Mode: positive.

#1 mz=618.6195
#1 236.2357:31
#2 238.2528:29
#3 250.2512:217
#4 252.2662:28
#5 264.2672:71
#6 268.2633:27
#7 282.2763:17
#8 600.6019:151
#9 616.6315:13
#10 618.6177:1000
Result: Best ion formula, uncertain: C41H80NO2+. This scan alone may not settle the call. RT = 8.8 min

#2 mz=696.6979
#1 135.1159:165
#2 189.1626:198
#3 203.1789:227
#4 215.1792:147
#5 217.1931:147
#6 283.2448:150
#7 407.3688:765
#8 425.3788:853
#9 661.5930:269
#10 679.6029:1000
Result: Formula: undetermined. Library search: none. RT = 8.8 min

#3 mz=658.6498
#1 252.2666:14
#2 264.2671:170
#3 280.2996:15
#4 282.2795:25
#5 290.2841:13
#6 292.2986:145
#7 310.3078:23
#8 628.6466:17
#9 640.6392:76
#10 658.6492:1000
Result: Composition C44H84NO2+; not identified further. RT = 8.9 min.
Peaks:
  280.2996 C19H38N+
  282.2795 C18H36NO+
  290.2841 C20H36N+
  292.2986 C20H38N+
  640.6392 C44H82NO+ (loss of H2O)
  658.6492 C44H84NO2+ precursor

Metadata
Sample origin: Homo sapiens
Time: 24 hours
Genotype: empty vector
Material: cells
Dose: 200 uM
Method: positive mode QTOF
Medium: delipidated serum DMEM
Strain: HuH-7_Lok
Treatment: BSA-oleic acid
Dataset: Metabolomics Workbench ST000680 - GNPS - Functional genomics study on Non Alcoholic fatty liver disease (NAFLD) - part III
